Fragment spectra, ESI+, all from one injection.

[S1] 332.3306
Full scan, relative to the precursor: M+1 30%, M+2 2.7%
332.331 100 C23H42N+ precursor
240.269 95 C16H34N+ loss of C7H8
91.054 57 C7H7+
173.132 13 C13H17+ loss of C10H25N
160.110 13
182.954 11
85.102 9 C6H13+
133.102 7 C10H13+ loss of C13H29N
189.078 7
272.740 7
317.168 6
193.076 6
241.271 6
291.356 5
ID: [M]+ of C23H42N; a weak lead is Benzyl-dimethyl-tetradecylammonium, CCCCCCCCCCCCCC[N+](C)(C)Cc1ccccc1 or something close to it. This scan alone may not settle the call. Retention 1112 s. Energy setting: 15.
Structure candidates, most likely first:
  Benzyl-dimethyl-tetradecylammonium, CCCCCCCCCCCCCC[N+](C)(C)Cc1ccccc1 as [M]+, p=0.52
  Piptamine(antibiotic), CCCCCCCCCCCCCCCN(C)Cc1ccccc1 as [M+H]+, p=0.08
  N-benzylhexadecan-1-amine, CCCCCCCCCCCCCCCCNCc1ccccc1 as [M+H]+, p=0.04
  not listed, p=0.36

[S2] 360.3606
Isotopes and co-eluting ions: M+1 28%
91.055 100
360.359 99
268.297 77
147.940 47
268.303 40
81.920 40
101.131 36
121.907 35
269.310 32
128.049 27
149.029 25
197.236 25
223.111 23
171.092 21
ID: [M]+ of C25H46N; a weak lead is Cetalkonium, CCCCCCCCCCCCCCCC[N+](C)(C)Cc1ccccc1 or something close to it. Retention 1115 s. Energy setting: 15.

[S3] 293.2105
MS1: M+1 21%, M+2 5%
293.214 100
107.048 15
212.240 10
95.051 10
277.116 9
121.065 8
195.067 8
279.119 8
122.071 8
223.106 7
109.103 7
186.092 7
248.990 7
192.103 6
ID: Tentative composition C18H29O3+. Retention 1117 s. Energy setting: 15.

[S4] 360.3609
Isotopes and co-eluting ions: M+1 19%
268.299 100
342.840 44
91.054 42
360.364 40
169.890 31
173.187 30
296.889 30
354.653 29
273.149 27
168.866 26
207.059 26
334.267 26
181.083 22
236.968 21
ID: [M]+ of C25H46N; a weak lead is Cetalkonium, CCCCCCCCCCCCCCCC[N+](C)(C)Cc1ccccc1 or something close to it. Some main peaks are unassigned, so the spectrum may be mixed. Retention 1104 s. Energy setting: 15.

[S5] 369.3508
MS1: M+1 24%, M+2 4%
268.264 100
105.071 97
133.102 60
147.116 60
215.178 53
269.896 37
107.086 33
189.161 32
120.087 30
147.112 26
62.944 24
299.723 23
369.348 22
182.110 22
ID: Tentative composition C27H45+. This spectrum alone may not be enough to confirm it. Some main peaks are unassigned, so the spectrum may be mixed. Retention 1103 s. Energy setting: 15.

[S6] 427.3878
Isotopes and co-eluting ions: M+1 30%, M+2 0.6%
324.327 100 C21H42NO+ loss of C4H9NO2
325.328 26
326.338 2
ID: [M+H]+ of C25H50N2O3; a weak lead is carboxymethyl-dimethyl-[3-(octadecanoylamino)propyl]azanium, CCCCCCCCCCCCCCCCCC(=O)NCCC[N+](C)(C)CC(=O)[O-] or something close to it. Retention 1116 s. Energy setting: 15.
Structure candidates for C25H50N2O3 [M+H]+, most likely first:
  carboxymethyl-dimethyl-[3-(octadecanoylamino)propyl]azanium, CCCCCCCCCCCCCCCCCC(=O)NCCC[N+](C)(C)CC(=O)[O-], p=0.69
  CC(C)CCCCCCCCCCCCCCC(=O)NCCC[N+](C)(C)CC(=O)[O-], p=0.06
  not listed, p=0.25

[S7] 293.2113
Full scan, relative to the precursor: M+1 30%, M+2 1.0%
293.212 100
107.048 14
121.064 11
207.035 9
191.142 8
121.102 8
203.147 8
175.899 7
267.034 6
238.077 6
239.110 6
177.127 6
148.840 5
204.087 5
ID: Tentative composition C18H29O3+. Retention 1096 s. Energy setting: 15.

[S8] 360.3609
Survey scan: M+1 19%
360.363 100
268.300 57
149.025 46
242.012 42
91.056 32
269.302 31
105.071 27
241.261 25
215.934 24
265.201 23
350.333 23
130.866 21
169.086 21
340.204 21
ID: Tentative composition C25H46N+. Some main peaks are unassigned, so the spectrum may be mixed. Retention 1104 s. Energy setting: 15.

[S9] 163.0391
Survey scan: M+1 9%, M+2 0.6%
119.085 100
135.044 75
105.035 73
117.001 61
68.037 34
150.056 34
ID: Ion formula C9H7O3+; adduct and structure open. This scan alone may not settle the call. Some main peaks are unassigned, so the spectrum may be mixed. Retention 1109 s. Energy setting: 15.

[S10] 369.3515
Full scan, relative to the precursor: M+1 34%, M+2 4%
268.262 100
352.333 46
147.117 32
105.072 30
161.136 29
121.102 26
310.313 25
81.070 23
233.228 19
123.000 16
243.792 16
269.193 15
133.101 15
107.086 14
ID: Tentative composition C27H45+. This spectrum alone may not be enough to confirm it. Some main peaks are unassigned, so the spectrum may be mixed. Retention 1093 s. Energy setting: 15.

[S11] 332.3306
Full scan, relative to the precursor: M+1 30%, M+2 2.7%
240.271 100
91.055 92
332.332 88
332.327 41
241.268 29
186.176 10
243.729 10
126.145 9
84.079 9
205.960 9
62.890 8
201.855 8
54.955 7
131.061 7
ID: Tentative composition C23H42N+. Retention 1111 s. Energy setting: 15.

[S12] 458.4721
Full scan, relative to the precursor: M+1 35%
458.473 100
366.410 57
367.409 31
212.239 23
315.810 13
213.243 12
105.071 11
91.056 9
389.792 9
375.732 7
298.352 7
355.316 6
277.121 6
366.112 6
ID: Likely formula C32H60N ([M]+, ion C32H60N+). Retention 1108 s. Energy setting: 15.

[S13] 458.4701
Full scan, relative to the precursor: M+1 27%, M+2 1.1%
366.407 100 C25H52N+ loss of C7H8
458.473 97 C32H60N+ precursor
212.238 44 C14H30N+
367.409 16
426.125 5
129.880 5
356.019 4
447.855 4
147.815 4
367.079 4
59.068 3
173.093 3
192.050 3
137.096 3
ID: Tentative composition C32H60N+. This scan alone may not settle the call. Retention 1119 s. Energy setting: 15.
Structure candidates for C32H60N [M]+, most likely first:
  benzyl-didodecyl-methylazanium, CCCCCCCCCCCC[N+](C)(CCCCCCCCCCCC)Cc1ccccc1, p=0.32
  not listed, p=0.68

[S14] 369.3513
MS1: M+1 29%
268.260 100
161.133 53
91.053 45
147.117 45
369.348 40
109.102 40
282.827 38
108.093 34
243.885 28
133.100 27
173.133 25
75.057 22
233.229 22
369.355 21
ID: Tentative composition C27H45+. This spectrum alone may not be enough to confirm it. Some main peaks are unassigned, so the spectrum may be mixed. Retention 1114 s. Energy setting: 15.

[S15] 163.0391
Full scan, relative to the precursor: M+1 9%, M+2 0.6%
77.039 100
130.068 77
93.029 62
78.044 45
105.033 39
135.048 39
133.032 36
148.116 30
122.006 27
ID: Ion formula C9H7O3+; adduct and structure open. Some main peaks are unassigned, so the spectrum may be mixed. Retention 1111 s. Energy setting: 15.

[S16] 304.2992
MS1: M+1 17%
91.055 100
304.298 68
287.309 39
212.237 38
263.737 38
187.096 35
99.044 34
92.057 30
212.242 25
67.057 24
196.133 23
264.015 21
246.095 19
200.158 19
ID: [M]+ of C21H38N; a weak lead is Benzododecinium, CCCCCCCCCCCC[N+](C)(C)Cc1ccccc1 or something close to it. Some main peaks are unassigned, so the spectrum may be mixed. Retention 1106 s. Energy setting: 15.

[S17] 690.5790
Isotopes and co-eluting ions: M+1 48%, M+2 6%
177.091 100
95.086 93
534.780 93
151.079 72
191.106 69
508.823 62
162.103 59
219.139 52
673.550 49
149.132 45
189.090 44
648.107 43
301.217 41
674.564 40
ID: Neutral losses: NH3 to 673.550. By mass alone: 95.086 C7H11+. Retention 1113 s. Energy setting: 15.

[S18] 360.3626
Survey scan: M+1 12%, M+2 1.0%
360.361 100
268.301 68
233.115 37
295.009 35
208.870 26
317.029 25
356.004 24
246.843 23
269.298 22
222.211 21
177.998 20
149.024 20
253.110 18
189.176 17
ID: [M]+ of C25H46N; a weak lead is Cetalkonium, CCCCCCCCCCCCCCCC[N+](C)(C)Cc1ccccc1 or something close to it. Some main peaks are unassigned, so the spectrum may be mixed. Retention 1094 s. Energy setting: 15.

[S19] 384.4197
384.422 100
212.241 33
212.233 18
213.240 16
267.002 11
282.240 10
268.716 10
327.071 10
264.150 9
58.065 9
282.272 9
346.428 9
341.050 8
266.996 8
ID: By mass alone: 58.065 C3H8N+. Retention 1109 s. Energy setting: 15.

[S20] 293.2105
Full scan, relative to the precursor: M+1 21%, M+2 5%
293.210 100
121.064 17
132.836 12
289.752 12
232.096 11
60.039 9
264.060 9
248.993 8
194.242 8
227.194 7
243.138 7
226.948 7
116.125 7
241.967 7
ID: No annotation. Retention 1117 s. Energy setting: 15.

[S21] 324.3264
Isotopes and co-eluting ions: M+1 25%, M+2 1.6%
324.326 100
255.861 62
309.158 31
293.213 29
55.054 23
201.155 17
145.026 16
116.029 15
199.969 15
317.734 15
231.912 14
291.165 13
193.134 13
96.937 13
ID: By mass alone: 55.054 C4H7+. Retention 1116 s. Energy setting: 15.

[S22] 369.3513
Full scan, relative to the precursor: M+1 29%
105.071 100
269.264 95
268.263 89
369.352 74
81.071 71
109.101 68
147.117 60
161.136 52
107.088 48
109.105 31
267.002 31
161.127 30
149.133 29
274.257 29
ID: Tentative composition C27H45+. Some main peaks are unassigned, so the spectrum may be mixed. Retention 1114 s. Energy setting: 15.

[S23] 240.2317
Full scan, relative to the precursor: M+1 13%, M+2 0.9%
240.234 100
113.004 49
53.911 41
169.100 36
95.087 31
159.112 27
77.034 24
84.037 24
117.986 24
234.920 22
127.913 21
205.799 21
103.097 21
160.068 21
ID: By mass alone: 95.087 C7H11+. Retention 1118 s. Energy setting: 15.

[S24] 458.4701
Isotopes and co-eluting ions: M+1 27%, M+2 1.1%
366.409 100 C25H52N+ loss of C7H8
458.472 94 C32H60N+ precursor
367.412 36
212.238 36 C14H30N+
262.249 11 C18H32N+ loss of C14H28
143.935 11
423.778 9
135.011 8
241.225 8
407.854 7
453.976 7
213.244 7
344.329 7 C24H42N+ loss of C8H18
324.264 6
ID: [M]+ of C32H60N; a weak lead is benzyl-didodecyl-methylazanium, CCCCCCCCCCCC[N+](C)(CCCCCCCCCCCC)Cc1ccccc1 or something close to it. Class: Benzene and substituted derivatives. Retention 1118 s. Energy setting: 15.
Structure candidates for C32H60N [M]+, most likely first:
  benzyl-didodecyl-methylazanium, CCCCCCCCCCCC[N+](C)(CCCCCCCCCCCC)Cc1ccccc1, p=0.51
  not listed, p=0.49

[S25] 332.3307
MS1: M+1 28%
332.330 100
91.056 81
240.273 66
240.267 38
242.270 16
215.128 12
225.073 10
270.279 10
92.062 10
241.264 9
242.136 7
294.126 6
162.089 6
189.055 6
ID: [M]+ of C23H42N; a weak lead is Benzyl-dimethyl-tetradecylammonium, CCCCCCCCCCCCCC[N+](C)(C)Cc1ccccc1 or something close to it. Retention 1100 s. Energy setting: 15.

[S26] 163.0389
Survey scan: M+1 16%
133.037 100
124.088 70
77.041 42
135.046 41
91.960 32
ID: Ion formula C9H7O3+; adduct and structure open. This scan alone may not settle the call. Some main peaks are unassigned, so the spectrum may be mixed. Retention 1099 s. Energy setting: 15.

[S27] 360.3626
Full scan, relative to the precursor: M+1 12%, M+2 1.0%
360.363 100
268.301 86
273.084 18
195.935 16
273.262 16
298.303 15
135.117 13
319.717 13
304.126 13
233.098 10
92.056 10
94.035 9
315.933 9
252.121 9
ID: [M]+ of C25H46N; a weak lead is Cetalkonium, CCCCCCCCCCCCCCCC[N+](C)(C)Cc1ccccc1 or something close to it. Retention 1094 s. Energy setting: 15.

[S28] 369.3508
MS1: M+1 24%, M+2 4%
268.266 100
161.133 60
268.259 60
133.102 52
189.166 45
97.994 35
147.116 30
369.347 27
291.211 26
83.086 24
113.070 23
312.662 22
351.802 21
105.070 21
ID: Tentative composition C27H45+. This spectrum alone may not be enough to confirm it. Some main peaks are unassigned, so the spectrum may be mixed. Retention 1103 s. Energy setting: 15.

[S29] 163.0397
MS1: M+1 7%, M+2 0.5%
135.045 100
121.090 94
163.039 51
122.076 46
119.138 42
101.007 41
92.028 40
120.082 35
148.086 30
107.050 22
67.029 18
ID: Neutral losses: CO to 135.045. By mass alone: 67.029 C3H3N2+. Retention 1119 s. Energy setting: 15.

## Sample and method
Acquired on: Waters SYNAPT G2-S
